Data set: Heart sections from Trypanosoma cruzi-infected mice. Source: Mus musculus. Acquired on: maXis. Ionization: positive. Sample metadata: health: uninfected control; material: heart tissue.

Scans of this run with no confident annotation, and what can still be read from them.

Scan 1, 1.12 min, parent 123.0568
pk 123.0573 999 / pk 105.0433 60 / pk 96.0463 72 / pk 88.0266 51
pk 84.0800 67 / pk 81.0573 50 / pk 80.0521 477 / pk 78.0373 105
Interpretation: Mass differences fit HCN to 96.0463, HNCO to 80.0521. Small ions: 96.0463 C5H6NO+. No confident formula. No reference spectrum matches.

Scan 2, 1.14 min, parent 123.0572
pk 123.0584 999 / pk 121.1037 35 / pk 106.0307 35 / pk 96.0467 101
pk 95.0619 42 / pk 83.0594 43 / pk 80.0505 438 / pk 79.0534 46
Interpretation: Mass differences fit HCN to 96.0467, HNCO to 80.0505. Small ions: 95.0619 C5H7N2+, 80.0505 C5H6N+. No confident formula. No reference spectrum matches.

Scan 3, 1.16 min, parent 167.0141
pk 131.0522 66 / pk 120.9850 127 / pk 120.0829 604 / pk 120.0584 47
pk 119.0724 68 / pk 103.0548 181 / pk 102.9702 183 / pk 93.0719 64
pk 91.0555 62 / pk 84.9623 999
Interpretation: Probably not a sample metabolite as such: calcium adduct ion, CaC5H7N2O2+. This scan alone may not settle the call.

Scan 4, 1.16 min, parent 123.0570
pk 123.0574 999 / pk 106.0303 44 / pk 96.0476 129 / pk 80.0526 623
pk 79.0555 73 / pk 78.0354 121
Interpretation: Mass differences fit HCN to 96.0476, HNCO to 80.0526, CH3NO to 78.0354. Small ions: 79.0555 C6H7+. No confident formula. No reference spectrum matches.

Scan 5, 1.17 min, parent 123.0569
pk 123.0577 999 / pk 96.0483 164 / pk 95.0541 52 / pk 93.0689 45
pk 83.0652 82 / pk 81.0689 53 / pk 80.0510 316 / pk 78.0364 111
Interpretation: Mass differences fit HNCO to 80.0510, CH3NO to 78.0364. Small ions: 80.0510 C5H6N+. No confident formula. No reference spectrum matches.

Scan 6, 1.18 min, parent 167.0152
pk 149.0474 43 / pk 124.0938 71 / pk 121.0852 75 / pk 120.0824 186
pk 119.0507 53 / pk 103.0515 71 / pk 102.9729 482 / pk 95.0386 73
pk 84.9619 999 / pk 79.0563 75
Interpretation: Likely inorganic or metal-containing ion.

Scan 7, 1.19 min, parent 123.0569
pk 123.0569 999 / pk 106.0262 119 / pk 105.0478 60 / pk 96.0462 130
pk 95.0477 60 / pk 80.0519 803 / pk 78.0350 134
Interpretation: Mass differences fit HCN to 96.0462, HNCO to 80.0519, CH3NO to 78.0350. Small ions: 96.0462 C5H6NO+, 78.0350 C5H4N+. No confident formula. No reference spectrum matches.

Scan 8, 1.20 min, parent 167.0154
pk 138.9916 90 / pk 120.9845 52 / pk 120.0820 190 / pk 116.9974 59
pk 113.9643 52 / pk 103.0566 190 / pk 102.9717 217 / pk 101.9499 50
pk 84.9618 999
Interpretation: Likely inorganic or metal-containing ion. This scan alone may not settle the call.

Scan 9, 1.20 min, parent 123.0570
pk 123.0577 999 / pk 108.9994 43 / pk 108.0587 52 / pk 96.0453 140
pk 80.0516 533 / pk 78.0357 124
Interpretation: Mass differences fit HCN to 96.0453, HNCO to 80.0516, CH3NO to 78.0357. No confident formula. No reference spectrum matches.

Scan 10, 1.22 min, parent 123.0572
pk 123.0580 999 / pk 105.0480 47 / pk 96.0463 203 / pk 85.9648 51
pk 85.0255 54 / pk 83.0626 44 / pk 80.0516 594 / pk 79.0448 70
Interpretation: Mass differences fit HCN to 96.0463, HNCO to 80.0516. Small ions: 96.0463 C5H6NO+. No confident formula. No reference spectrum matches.

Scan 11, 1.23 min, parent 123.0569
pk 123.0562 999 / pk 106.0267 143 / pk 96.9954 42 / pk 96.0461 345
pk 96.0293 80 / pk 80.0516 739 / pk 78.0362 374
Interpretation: Mass differences fit HCN to 96.0461, HNCO to 80.0516, CH3NO to 78.0362. Small ions: 96.0461 C5H6NO+. No confident formula. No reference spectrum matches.

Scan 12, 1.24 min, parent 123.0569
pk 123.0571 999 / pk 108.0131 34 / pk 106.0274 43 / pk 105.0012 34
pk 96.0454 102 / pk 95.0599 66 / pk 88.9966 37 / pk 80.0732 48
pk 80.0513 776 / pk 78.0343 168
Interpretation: Mass differences fit HCN to 96.0454, HNCO to 80.0513. Small ions: 80.0513 C5H6N+, 78.0343 C5H4N+. No confident formula. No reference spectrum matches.

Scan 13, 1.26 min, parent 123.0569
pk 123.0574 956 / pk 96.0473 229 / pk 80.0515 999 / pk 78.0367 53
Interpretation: Mass differences fit HCN to 96.0473, HNCO to 80.0515. No confident formula. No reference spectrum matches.

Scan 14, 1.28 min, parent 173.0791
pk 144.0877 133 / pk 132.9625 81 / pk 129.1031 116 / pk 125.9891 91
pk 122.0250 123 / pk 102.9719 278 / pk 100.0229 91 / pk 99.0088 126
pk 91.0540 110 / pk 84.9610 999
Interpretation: Likely inorganic or metal-containing ion.

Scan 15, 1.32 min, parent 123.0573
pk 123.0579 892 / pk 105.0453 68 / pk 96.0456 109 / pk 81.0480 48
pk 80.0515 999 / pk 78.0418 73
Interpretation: Mass differences fit HCN to 96.0456, HNCO to 80.0515. Small ions: 80.0515 C5H6N+. No confident formula. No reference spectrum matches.

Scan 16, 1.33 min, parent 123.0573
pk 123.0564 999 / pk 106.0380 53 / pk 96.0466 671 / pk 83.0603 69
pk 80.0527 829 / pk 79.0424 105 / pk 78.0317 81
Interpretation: Mass differences fit HCN to 96.0466, HNCO to 80.0527. No confident formula. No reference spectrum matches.

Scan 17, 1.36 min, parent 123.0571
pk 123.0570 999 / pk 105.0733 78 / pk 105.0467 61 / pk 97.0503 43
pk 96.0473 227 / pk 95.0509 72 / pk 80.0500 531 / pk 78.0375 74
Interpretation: Mass differences fit H2O to 105.0467, HCN to 96.0473. Small ions: 95.0509 C6H7O+, 80.0500 C5H6N+. No confident formula. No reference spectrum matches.

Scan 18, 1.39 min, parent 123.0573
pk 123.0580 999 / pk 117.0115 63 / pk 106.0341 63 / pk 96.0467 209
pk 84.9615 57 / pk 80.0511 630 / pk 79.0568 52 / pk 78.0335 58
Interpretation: Mass differences fit HCN to 96.0467, HNCO to 80.0511. Small ions: 80.0511 C5H6N+. No confident formula. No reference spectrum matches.

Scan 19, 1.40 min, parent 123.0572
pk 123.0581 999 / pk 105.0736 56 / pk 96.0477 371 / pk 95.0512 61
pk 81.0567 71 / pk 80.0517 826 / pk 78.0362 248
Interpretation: Mass differences fit HCN to 96.0477, HNCO to 80.0517, CH3NO to 78.0362. Small ions: 95.0512 C6H7O+. No confident formula. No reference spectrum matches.

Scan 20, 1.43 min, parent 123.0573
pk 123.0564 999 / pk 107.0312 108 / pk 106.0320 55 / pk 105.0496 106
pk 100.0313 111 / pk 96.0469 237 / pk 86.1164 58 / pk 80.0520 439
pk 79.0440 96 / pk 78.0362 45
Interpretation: Mass differences fit NH3 to 106.0320, HCN to 96.0469, HNCO to 80.0520, CH3NO to 78.0362. No confident formula. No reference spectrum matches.

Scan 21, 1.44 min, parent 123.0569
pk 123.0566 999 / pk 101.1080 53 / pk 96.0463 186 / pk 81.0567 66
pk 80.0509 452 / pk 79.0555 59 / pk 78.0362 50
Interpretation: Mass differences fit HCN to 96.0463, HNCO to 80.0509, CH3NO to 78.0362. Small ions: 96.0463 C5H6NO+, 80.0509 C5H6N+, 79.0555 C6H7+. No confident formula. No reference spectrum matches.

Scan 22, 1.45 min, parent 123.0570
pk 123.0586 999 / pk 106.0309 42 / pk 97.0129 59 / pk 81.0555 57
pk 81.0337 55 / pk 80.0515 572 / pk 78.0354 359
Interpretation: Mass differences fit HNCO to 80.0515, CH3NO to 78.0354. Small ions: 80.0515 C5H6N+. No confident formula. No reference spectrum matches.

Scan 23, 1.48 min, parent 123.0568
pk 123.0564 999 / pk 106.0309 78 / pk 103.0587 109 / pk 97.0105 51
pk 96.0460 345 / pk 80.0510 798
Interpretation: Mass differences fit HCN to 96.0460, HNCO to 80.0510. Small ions: 96.0460 C5H6NO+, 80.0510 C5H6N+. No confident formula. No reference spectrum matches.

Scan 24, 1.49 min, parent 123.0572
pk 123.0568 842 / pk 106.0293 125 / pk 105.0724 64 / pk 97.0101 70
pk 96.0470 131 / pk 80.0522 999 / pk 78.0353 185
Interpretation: Mass differences fit HCN to 96.0470, HNCO to 80.0522, CH3NO to 78.0353. No confident formula. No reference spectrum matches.

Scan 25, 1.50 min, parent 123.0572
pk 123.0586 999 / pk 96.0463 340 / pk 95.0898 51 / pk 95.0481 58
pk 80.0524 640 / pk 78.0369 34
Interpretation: Mass differences fit HCN to 96.0463, HNCO to 80.0524. Small ions: 96.0463 C5H6NO+. No confident formula. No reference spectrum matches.

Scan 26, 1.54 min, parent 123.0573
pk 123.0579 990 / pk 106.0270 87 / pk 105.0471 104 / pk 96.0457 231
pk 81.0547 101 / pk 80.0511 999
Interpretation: Mass differences fit H2O to 105.0471, HCN to 96.0457, HNCO to 80.0511. Small ions: 80.0511 C5H6N+. No confident formula. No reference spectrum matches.

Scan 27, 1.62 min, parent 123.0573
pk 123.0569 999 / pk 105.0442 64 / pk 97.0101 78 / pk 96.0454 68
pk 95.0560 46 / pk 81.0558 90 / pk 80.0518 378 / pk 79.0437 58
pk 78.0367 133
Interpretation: Mass differences fit HNCO to 80.0518, CH3NO to 78.0367. No confident formula. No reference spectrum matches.

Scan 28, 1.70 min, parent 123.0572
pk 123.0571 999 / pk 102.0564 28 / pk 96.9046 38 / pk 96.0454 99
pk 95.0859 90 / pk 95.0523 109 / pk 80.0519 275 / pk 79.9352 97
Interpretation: Mass differences fit HNCO to 80.0519. No confident formula. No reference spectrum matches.

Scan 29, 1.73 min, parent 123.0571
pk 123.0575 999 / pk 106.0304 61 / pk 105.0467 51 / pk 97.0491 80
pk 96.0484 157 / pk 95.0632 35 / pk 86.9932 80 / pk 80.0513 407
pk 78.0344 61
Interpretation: Mass differences fit NH3 to 106.0304, H2O to 105.0467, HNCO to 80.0513. Small ions: 80.0513 C5H6N+, 78.0344 C5H4N+. No confident formula. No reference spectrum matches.

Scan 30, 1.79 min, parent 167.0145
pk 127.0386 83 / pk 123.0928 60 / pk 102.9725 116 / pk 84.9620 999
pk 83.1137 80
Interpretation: Probably not a sample metabolite as such: calcium adduct ion, CaC5H7N2O2+. This scan alone may not settle the call.

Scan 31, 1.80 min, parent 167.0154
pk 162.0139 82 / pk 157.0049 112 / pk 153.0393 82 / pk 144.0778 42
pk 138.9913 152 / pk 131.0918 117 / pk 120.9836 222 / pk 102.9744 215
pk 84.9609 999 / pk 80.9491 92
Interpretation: Likely inorganic or metal-containing ion.

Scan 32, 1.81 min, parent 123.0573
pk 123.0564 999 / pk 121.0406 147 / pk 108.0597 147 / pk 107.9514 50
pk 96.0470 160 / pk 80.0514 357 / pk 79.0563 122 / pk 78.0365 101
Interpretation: Mass differences fit HCN to 96.0470, HNCO to 80.0514, CH3NO to 78.0365. Small ions: 80.0514 C5H6N+. No confident formula. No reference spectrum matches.

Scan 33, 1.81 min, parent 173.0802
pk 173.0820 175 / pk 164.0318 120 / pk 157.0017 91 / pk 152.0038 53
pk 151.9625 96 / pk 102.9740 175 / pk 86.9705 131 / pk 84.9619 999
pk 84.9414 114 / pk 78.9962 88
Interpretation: Likely inorganic or metal-containing ion. This scan alone may not settle the call.

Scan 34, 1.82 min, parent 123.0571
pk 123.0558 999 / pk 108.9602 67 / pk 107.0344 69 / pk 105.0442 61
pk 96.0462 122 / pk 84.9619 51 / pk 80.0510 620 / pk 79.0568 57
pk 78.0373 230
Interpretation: Mass differences fit HCN to 96.0462, HNCO to 80.0510. Small ions: 96.0462 C5H6NO+, 80.0510 C5H6N+. No confident formula. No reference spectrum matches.
